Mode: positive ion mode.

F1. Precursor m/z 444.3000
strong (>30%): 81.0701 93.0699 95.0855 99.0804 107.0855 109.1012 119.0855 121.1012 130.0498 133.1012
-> Low-mass fragments fit 107.0855 C8H11+, 95.0855 C7H11+, 81.0701 C6H9+. RT = 4.0 min

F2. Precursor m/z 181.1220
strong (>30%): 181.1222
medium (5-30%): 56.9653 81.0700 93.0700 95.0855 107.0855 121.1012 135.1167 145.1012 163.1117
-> Precursor loses H2O to 163.1117, 2 H2O to 145.1012. Candidate ion formulas, none certain: C11H17O2+, score 0.91. Assuming C11H17O2+: peaks explained: 163.1117 C11H15O+, 145.1012 C11H13+, 107.0855 C8H11+, 93.0700 C7H9+. RT = 3.9 min

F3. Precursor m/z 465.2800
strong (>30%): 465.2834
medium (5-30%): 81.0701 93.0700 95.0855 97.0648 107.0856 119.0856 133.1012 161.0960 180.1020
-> Ion formula probably C24H42NaO7+. Another ion of the same compound would help confirm this. Estimated probability 0.56. RT = 4.0 min

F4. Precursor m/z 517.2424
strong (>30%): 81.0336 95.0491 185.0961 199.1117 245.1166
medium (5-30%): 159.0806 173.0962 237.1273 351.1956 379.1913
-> Fragments: 245.1166 C15H17O3+, 185.0961 C13H13O+, 95.0491 C6H7O+. Likely formula C28H36O9 ([M+H]+, ion C28H37O9+). Estimated probability 0.81. RT = 4.0 min

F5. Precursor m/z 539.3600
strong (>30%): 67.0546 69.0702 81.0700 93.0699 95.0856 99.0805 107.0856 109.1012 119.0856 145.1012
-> Low-mass fragments fit 107.0856 C8H11+, 95.0856 C7H11+, 81.0700 C6H9+. Candidate ion formulas, none certain: C30H51O8+, score 0.12. RT = 3.9 min

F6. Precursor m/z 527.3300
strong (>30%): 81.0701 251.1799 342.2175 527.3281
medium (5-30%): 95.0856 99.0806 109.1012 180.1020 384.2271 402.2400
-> Low-mass fragments fit 109.1012 C8H13+, 95.0856 C7H11+, 81.0701 C6H9+. RT = 4.0 min

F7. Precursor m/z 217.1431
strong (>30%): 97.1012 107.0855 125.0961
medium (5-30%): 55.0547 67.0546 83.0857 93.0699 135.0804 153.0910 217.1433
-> Peaks explained: 135.0804 C9H11O+, 125.0961 C8H13O+, 107.0855 C8H11+, 97.1012 C7H13+. Tentatively azelaic acid monoethyl ester, CCOC(=O)CCCCCCCC(=O)O (C11H20O4, [M+H]+). Estimated probability 0.54. RT = 4.0 min.
Chance of each structure for C11H20O4 [M+H]+: azelaic acid monoethyl ester, CCOC(=O)CCCCCCCC(=O)O 0.54; Undecanedioic acid, O=C(O)CCCCCCCCCC(=O)O 0.03; other 0.43

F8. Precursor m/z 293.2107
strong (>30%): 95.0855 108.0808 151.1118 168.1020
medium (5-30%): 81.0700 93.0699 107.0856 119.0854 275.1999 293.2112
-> Precursor loses H2O to 275.1999. Fragments: 275.1999 C18H27O2+, 151.1118 C10H15O+, 95.0855 C7H11+, 81.0700 C6H9+. Ion formula C18H29O3+; adduct and structure open. Estimated probability 1.00. RT = 3.9 min

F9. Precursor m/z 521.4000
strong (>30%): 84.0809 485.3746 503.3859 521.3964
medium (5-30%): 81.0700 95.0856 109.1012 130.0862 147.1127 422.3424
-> Low-mass fragments fit 147.1127 C6H15N2O2+, 84.0809 C5H10N+, 81.0700 C6H9+. Often a marker: 84.0809 (lysine or pipecolate immonium); isomers are possible. Candidate ion formulas, none certain: C29H54N4O2P+, score 0.16. RT = 3.9 min

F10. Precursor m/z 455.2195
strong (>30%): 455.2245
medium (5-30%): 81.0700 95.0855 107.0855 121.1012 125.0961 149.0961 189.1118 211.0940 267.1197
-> Low-mass fragments fit 107.0855 C8H11+, 95.0855 C7H11+, 81.0700 C6H9+. RT = 3.9 min

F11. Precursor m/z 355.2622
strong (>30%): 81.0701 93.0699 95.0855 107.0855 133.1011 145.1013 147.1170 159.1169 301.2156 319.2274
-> Low-mass fragments fit 159.1169 C12H15+, 145.1013 C11H13+, 81.0701 C6H9+. RT = 4.0 min

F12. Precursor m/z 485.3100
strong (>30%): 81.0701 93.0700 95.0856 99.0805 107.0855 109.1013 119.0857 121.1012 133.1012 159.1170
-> Peaks explained: 95.0856 C7H11+, 81.0701 C6H9+. Likely formula C26H44O8 ([M+H]+, ion C26H45O8+). Estimated probability 0.87. RT = 3.9 min

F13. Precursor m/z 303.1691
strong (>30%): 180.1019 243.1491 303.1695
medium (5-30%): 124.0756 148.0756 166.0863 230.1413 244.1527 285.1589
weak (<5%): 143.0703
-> Precursor loses C2H4O2 to 243.1491. Assigned ions: 243.1491 C15H19N2O+, 180.1019 C10H14NO2+, 166.0863 C9H12NO2+, 124.0756 C7H10NO+. [M+H]+ of C17H22N2O3; a weak lead is CCC1=C(C)C(=O)NC1=Cc1[nH]c(C)c(CCC(=O)O)c1C or something close to it. Estimated probability 0.51. RT = 3.9 min.
Chance of each structure for C17H22N2O3 [M+H]+: CCC1=C(C)C(=O)NC1=Cc1[nH]c(C)c(CCC(=O)O)c1C 0.36; CCC1=C(CC)C(=Cc2[nH]cc(CCC(=O)O)c2C)NC1=O 0.03; other 0.61

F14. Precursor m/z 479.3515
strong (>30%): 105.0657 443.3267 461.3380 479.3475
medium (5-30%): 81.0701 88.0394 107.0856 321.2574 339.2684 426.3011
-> Likely formula C27H46N2O5 ([M+H]+, ion C27H47N2O5+). Estimated probability 0.79. RT = 3.8 min

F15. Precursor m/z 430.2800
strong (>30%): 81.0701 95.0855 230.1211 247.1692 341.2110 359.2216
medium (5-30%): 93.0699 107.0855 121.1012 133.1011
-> Likely formula C22H36O7 ([M+NH4]+, ion C22H40NO7+). Estimated probability 0.91. RT = 4.1 min

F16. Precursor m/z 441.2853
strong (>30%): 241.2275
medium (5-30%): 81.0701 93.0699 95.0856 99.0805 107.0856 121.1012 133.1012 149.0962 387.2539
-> Precursor loses 3 H2O to 387.2539. Low-mass fragments fit 107.0856 C8H11+, 95.0856 C7H11+, 81.0701 C6H9+. RT = 4.0 min

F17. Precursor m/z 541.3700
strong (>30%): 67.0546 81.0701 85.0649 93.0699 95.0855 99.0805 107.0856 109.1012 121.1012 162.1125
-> Low-mass fragments fit 109.1012 C8H13+, 95.0855 C7H11+, 81.0701 C6H9+. RT = 4.1 min

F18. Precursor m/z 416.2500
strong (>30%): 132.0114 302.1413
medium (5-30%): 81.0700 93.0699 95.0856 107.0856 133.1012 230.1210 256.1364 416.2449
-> Low-mass fragments fit 95.0856 C7H11+, 93.0699 C7H9+, 81.0700 C6H9+. RT = 3.8 min

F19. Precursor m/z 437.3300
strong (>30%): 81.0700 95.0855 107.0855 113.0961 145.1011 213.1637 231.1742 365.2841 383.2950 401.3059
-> Peaks explained: 365.2841 C26H37O+, 95.0855 C7H11+. Likely formula C26H44O5 ([M+H]+, ion C26H45O5+). Class: Steroids and steroid derivatives. Estimated probability 0.77. RT = 3.8 min

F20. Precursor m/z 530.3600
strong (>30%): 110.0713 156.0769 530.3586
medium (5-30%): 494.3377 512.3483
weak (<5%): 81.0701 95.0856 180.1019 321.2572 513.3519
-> Precursor loses H2O to 512.3483, 2 H2O to 494.3377. Assigned ions: 156.0769 C6H10N3O2+, 110.0713 C5H8N3+. [M+H]+ of C30H47N3O5; probably His-CDCA, CC(CCC(=O)NC(Cc1cnc[nH]1)C(=O)O)C1CCC2C3C(O)CC4CC(O)CCC4(C)C3CCC12C or a near isomer. Class: Steroids and steroid derivatives. Estimated probability 0.80. RT = 3.8 min

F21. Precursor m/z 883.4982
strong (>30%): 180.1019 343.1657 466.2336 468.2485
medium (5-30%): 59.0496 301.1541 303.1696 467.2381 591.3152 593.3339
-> Low-mass fragments fit 59.0496 C3H7O+. RT = 3.8 min

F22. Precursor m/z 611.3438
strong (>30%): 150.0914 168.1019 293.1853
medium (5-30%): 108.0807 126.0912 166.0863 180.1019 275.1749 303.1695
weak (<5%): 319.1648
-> Assigned ions: 293.1853 C16H25N2O3+, 275.1749 C16H23N2O2+, 180.1019 C10H14NO2+, 168.1019 C9H14NO2+, 150.0914 C9H12NO+, 108.0807 C7H10N+. Ion formula probably C33H47N4O7+. Class: Tetrapyrroles and derivatives. Estimated probability 0.85. RT = 3.8 min

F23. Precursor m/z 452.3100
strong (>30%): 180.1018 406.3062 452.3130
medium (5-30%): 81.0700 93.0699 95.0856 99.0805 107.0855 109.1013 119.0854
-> Precursor loses CH2O2 to 406.3062. Likely formula C24H41N3O5 ([M+H]+, ion C24H42N3O5+). A better scan would help confirm this. Estimated probability 0.73. RT = 3.9 min.
Chance of each structure for C24H41N3O5 [M+H]+: O=C(O)CCCCCCCCCCCCCCCCC(=O)NC(Cc1cnc[nH]1)C(=O)O (in silico) 0.13; other 0.87

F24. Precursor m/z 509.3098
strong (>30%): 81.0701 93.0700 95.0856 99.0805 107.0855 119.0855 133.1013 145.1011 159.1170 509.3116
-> Low-mass fragments fit 95.0856 C7H11+, 93.0700 C7H9+, 81.0701 C6H9+. RT = 4.0 min

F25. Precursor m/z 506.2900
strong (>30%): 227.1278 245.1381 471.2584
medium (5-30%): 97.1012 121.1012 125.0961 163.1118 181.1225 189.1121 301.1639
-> Low-mass fragments fit 97.1012 C7H13+. Candidate ion formulas, none certain: C28H44NO5S+, score 0.21. RT = 4.0 min

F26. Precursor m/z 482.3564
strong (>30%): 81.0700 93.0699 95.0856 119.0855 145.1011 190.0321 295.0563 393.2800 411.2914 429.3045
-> Low-mass fragments fit 145.1011 C11H13+, 95.0856 C7H11+, 81.0700 C6H9+. RT = 4.1 min

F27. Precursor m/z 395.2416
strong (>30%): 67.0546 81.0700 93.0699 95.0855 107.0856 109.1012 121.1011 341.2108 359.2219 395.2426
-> Precursor loses 2 H2O to 359.2219, 3 H2O to 341.2108. Low-mass fragments fit 95.0855 C7H11+, 81.0700 C6H9+, 67.0546 C5H7+. RT = 3.8 min

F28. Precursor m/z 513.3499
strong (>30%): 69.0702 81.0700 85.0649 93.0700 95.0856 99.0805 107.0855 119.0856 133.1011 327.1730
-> Low-mass fragments fit 95.0856 C7H11+, 93.0700 C7H9+, 81.0700 C6H9+. RT = 4.1 min

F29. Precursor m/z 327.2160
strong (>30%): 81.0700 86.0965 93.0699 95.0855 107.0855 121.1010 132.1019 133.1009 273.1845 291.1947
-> Precursor loses 2 H2O to 291.1947, 3 H2O to 273.1845. Low-mass fragments fit 95.0855 C7H11+, 86.0965 C5H12N+, 81.0700 C6H9+. Often a marker: 86.0965 (leucine or isoleucine immonium); isomers are possible. RT = 3.9 min

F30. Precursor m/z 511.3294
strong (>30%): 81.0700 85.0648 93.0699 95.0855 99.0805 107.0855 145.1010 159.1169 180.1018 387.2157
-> Low-mass fragments fit 107.0855 C8H11+, 95.0855 C7H11+, 81.0700 C6H9+. RT = 3.8 min

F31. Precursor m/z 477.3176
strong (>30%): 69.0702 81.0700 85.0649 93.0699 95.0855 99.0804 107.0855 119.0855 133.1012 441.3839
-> Low-mass fragments fit 95.0855 C7H11+, 93.0699 C7H9+, 81.0700 C6H9+. RT = 4.0 min

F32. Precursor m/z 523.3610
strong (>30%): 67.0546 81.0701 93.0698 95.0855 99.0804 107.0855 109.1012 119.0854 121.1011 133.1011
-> Ion formula probably C30H51O7+. Another ion of the same compound would help confirm this. Estimated probability 0.57. RT = 4.0 min

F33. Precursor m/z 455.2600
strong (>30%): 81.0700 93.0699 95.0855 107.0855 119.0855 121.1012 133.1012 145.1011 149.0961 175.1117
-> Ion formula probably C24H39O8+. A better scan would help confirm this. Estimated probability 0.78. RT = 3.9 min

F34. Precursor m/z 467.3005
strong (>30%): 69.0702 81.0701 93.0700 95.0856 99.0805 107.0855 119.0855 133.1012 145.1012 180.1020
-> Peaks explained: 99.0805 C6H11O+, 95.0856 C7H11+, 81.0701 C6H9+. Ion formula probably C26H43O7+. Estimated probability 0.81. RT = 4.0 min

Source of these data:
Source: Homo sapiens
Instrument: Q Exactive
Clinical group: healthy
Material: feces
Extract: ethanol-water (9:1)
Method: C18 positive ESI, Q Exactive
Data set: Amerindians UrbanizationGradient
Tags: feces, urine, skin, urban
